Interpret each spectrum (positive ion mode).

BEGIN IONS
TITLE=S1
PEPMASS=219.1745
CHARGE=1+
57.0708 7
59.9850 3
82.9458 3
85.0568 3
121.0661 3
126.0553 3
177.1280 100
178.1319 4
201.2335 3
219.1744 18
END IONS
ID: By mass alone: 57.0708 C4H9+. Formula: undetermined. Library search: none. Retention time: 15.9 min. CE 30.

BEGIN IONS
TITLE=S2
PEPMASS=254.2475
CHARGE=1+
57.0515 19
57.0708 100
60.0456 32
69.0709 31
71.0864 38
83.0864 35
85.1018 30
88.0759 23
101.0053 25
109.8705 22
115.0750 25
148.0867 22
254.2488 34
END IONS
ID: By mass alone: 88.0759 C4H10NO+, 85.1018 C6H13+, 83.0864 C6H11+, 71.0864 C5H11+, 69.0709 C5H9+, 60.0456 C2H6NO+, 57.0708 C4H9+. Formula: undetermined. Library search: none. Retention time: 16.0 min. CE 30.

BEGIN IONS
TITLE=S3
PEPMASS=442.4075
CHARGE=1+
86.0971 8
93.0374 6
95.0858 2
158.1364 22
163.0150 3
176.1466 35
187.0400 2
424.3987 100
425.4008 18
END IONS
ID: By mass alone: 86.0971 C5H12N+. Formula: undetermined. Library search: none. Retention time: 16.0 min. CE 30.

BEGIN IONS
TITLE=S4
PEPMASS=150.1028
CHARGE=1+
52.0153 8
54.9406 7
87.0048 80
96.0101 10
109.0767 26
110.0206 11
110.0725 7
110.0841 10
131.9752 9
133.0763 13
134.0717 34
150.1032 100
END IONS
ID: By mass alone: 134.0717 C7H8N3+, 133.0763 C8H9N2+, 109.0767 C6H9N2+. Formula: undetermined. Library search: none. Retention time: 15.9 min. CE 30.

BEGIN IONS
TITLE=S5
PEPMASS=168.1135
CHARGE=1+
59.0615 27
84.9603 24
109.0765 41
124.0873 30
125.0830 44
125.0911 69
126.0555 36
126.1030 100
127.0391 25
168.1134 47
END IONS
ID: By mass alone: 126.1030 C6H12N3+, 124.0873 C6H10N3+, 109.0765 C6H9N2+, 59.0615 C2H7N2+. Formula: undetermined. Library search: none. Retention time: 16.0 min. CE 30.

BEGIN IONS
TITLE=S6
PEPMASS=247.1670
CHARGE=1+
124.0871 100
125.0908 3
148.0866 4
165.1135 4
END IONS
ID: The ion at 124.0871 would be the monomer if this is a proton-bound dimer. By mass alone: 124.0871 C6H10N3+. Formula: undetermined. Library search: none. Retention time: 15.9 min. CE 30.

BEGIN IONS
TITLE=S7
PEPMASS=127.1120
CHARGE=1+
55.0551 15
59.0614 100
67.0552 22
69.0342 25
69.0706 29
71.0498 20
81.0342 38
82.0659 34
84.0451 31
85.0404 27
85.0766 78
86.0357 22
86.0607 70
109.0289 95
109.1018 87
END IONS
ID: By mass alone: 109.1018 C8H13+, 85.0766 C4H9N2+, 82.0659 C5H8N+, 71.0498 C4H7O+, 69.0706 C5H9+, 69.0342 C4H5O+, 67.0552 C5H7+, 59.0614 C2H7N2+, 55.0551 C4H7+. Formula: undetermined. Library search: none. The spectrum may be mixed. Retention time: 16.0 min. CE 30.

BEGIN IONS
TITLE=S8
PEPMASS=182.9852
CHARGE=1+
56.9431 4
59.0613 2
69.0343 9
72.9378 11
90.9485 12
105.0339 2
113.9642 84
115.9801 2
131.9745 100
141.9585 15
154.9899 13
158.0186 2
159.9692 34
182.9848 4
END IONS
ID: Likely inorganic or metal-containing ion. (p = 0.80). Retention time: 15.9 min. CE 30.

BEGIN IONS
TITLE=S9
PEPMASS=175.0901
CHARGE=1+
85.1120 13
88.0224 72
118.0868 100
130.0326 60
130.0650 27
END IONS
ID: Formula: undetermined. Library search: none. Retention time: 16.0 min. CE 30.

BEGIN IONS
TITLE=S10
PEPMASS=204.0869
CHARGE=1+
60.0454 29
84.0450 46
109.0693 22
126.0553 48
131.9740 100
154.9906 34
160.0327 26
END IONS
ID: By mass alone: 84.0450 C4H6NO+, 60.0454 C2H6NO+. Formula: undetermined. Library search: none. Retention time: 15.8 min. CE 30.

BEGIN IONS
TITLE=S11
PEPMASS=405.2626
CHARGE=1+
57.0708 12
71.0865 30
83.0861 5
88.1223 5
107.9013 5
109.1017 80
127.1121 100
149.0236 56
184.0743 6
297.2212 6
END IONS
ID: By mass alone: 109.1017 C8H13+, 83.0861 C6H11+, 71.0865 C5H11+, 57.0708 C4H9+. Formula: undetermined. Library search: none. Retention time: 16.0 min. CE 30.

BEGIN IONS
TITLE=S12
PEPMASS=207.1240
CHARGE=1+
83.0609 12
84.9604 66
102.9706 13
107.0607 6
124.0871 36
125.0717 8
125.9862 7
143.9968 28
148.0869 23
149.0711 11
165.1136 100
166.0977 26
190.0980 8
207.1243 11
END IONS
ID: By mass alone: 166.0977 C8H12N3O+, 148.0869 C8H10N3+, 124.0871 C6H10N3+, 107.0607 C6H7N2+, 83.0609 C4H7N2+. Formula: undetermined. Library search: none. Retention time: 16.0 min. CE 30.

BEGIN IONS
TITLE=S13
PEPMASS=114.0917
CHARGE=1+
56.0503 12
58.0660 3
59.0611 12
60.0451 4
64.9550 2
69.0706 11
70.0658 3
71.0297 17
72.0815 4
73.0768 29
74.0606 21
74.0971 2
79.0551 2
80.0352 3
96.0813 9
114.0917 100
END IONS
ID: By mass alone: 96.0813 C6H10N+, 74.0971 C4H12N+, 74.0606 C3H8NO+, 73.0768 C3H9N2+, 72.0815 C4H10N+, 70.0658 C4H8N+, 69.0706 C5H9+, 60.0451 C2H6NO+, 59.0611 C2H7N2+, 58.0660 C3H8N+, 56.0503 C3H6N+. Formula: undetermined. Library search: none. Retention time: 15.8 min. CE 30.

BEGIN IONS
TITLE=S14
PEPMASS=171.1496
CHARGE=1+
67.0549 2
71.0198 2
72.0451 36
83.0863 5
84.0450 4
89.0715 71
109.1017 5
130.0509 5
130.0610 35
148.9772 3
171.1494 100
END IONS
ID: By mass alone: 109.1017 C8H13+, 89.0715 C3H9N2O+, 84.0450 C4H6NO+, 83.0863 C6H11+, 72.0451 C3H6NO+. Formula: undetermined. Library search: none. Retention time: 15.9 min. CE 30.

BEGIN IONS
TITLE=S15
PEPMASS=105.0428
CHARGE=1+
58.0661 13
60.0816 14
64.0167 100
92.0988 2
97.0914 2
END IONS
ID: Formula: undetermined. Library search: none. Retention time: 16.0 min. CE 30.

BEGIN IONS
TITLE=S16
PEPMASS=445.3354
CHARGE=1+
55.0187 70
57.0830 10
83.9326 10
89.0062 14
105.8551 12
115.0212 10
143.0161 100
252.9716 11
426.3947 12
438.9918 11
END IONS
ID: By mass alone: 55.0187 C3H3O+. Formula: undetermined. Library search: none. Retention time: 16.0 min. CE 30.

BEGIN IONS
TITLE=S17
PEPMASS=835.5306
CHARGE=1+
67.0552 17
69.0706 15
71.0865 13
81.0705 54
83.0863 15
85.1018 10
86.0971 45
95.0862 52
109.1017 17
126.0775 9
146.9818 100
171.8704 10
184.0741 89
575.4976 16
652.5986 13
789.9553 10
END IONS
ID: By mass alone: 109.1017 C8H13+, 95.0862 C7H11+, 86.0971 C5H12N+, 85.1018 C6H13+, 83.0863 C6H11+, 81.0705 C6H9+, 71.0865 C5H11+, 69.0706 C5H9+, 67.0552 C5H7+. Formula: undetermined. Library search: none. Retention time: 16.1 min. CE 30.

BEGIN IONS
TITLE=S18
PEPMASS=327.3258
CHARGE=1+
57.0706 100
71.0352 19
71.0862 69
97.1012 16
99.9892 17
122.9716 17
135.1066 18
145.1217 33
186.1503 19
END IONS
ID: By mass alone: 97.1012 C7H13+, 71.0862 C5H11+, 57.0706 C4H9+. Formula: undetermined. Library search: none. Retention time: 15.9 min. CE 30.

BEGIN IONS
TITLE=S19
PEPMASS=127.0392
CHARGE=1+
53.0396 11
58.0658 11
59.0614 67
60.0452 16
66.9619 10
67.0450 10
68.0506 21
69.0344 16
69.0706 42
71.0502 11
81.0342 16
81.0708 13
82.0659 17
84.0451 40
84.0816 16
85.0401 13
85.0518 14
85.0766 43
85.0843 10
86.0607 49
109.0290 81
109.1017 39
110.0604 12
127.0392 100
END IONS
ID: By mass alone: 85.0401 C3H5N2O+, 81.0342 C5H5O+, 71.0502 C4H7O+, 69.0344 C4H5O+, 53.0396 C4H5+. Formula: undetermined. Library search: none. The spectrum may be mixed. Retention time: 16.0 min. CE 30.

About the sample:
Species: Zea mays
Instrument: Thermo Q Exactive Orbitrap
Sample metadata: treatment: control temperature (normal day / normal night); time: 16 days after pollination; method: positive mode; material: Maize kernel; chromatography: Reversed phase; ACE Excel 2 C18-PFP (100 x 2.1mm, 2um)
Data set: 2014 Biotron Experiment Metabolites
